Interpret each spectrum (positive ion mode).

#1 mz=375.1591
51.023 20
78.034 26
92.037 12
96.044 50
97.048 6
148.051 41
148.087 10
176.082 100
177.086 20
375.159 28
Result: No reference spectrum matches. Formula: undetermined. Fragments with one fitting formula: 96.044 C5H6NO+, 78.034 C5H4N+, 51.023 C4H3+. Elutes at 448 s.

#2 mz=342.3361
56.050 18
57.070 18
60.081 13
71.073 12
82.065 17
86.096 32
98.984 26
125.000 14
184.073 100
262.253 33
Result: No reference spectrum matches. Formula: undetermined. Fragments with one fitting formula: 86.096 C5H12N+, 57.070 C4H9+, 56.050 C3H6N+. Elutes at 847 s.

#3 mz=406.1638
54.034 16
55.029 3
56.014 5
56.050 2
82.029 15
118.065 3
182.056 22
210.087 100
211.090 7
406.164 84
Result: Tentative composition C19H25ClN5O3+. Elutes at 388 s.

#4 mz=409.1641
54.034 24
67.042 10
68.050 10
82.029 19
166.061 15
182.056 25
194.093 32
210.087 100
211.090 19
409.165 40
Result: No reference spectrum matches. Formula: undetermined. Fragments with one fitting formula: 82.029 C4H4NO+, 68.050 C4H6N+, 54.034 C3H4N+. Elutes at 389 s.

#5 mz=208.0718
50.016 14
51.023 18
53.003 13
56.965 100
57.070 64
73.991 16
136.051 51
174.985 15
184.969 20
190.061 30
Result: Peaks explained: 190.061 C9H8N3O2+, 136.051 C6H6N3O+, 51.023 C4H3+. Tentative composition C9H10N3O3+. Elutes at 279 s.

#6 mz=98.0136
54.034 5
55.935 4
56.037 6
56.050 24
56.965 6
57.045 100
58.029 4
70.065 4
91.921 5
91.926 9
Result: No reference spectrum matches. Formula: undetermined. Elutes at 928 s.

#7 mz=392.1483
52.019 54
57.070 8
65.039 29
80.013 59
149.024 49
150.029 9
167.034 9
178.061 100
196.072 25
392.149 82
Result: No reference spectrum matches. Tentative formulas, best first: C15H26N3O7S+ 0.67. The first would be C15H25N3O7S as [M+H]+. Assuming C15H26N3O7S+: fragment formulas: 178.061 C8H8N3O2+, 80.013 C4H2NO+, 52.019 C3H2N+. Elutes at 427 s.

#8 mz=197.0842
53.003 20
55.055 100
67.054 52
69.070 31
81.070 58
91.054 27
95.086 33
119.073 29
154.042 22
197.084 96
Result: [M+H]+ of C10H13ClN2; best candidate, uncertain: 1-(3-Chlorophenyl)piperazine, Clc1cccc(N2CCNCC2)c1. This spectrum alone may not be enough to confirm it. Elutes at 392 s.
Structure candidates for C10H13ClN2 [M+H]+, most likely first: 1-(3-Chlorophenyl)piperazine, Clc1cccc(N2CCNCC2)c1: 55%; none of these: 45%

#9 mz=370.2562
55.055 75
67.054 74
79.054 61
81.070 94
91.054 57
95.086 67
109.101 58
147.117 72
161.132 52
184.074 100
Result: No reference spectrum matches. Tentative formulas, best first: C18H37NNaO5+ 0.09. Fragments with one fitting formula: 81.070 C6H9+, 67.054 C5H7+, 55.055 C4H7+. Elutes at 804 s.

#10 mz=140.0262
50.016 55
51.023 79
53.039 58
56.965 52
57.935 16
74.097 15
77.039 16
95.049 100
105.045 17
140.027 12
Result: Composition C7H7ClN+; not identified further. Possibly formed in the source. Elutes at 501 s.

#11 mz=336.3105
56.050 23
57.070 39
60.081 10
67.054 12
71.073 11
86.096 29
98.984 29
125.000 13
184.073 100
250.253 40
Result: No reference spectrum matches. Formula: undetermined. Fragments with one fitting formula: 86.096 C5H12N+, 57.070 C4H9+, 56.050 C3H6N+. Elutes at 881 s.

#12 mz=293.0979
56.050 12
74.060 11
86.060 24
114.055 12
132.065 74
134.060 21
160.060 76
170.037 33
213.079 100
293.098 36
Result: Tentative composition C10H17N2O8+. This spectrum alone may not be enough to confirm it. Elutes at 184 s.
Structure candidates for C10H16N2O8 [M+H]+, most likely first: EDTA, O=C(O)CN(CCN(CC(=O)O)CC(=O)O)CC(=O)O: 48%; none of these: 52%

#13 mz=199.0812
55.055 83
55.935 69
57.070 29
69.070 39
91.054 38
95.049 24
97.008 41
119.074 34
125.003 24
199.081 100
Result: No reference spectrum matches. Formula: undetermined. Elutes at 393 s.

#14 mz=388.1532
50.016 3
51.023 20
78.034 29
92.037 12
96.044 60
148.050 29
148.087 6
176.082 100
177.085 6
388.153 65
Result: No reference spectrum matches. Tentative formulas, best first: C19H23ClN5O2+ 0.45; C16H26N3O6S+ 0.11. Fragments with one fitting formula: 96.044 C5H6NO+, 78.034 C5H4N+, 51.023 C4H3+. Elutes at 352 s.

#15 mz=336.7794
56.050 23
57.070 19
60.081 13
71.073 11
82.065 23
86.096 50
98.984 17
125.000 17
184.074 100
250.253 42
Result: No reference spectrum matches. Formula: undetermined. Fragments with one fitting formula: 86.096 C5H12N+, 82.065 C5H8N+, 56.050 C3H6N+. Elutes at 805 s.

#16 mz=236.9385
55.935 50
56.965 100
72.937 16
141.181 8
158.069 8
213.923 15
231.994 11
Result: Reads as inorganic or metal-containing ion. Elutes at 216 s.

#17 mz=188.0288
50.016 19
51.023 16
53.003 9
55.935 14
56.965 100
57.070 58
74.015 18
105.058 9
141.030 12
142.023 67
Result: Tentative composition C8H9ClNO2+. What was isolated is the M+2 isotope of that ion. Elutes at 500 s.

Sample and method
Source: Homo sapiens
Acquired on: Q Exactive
Study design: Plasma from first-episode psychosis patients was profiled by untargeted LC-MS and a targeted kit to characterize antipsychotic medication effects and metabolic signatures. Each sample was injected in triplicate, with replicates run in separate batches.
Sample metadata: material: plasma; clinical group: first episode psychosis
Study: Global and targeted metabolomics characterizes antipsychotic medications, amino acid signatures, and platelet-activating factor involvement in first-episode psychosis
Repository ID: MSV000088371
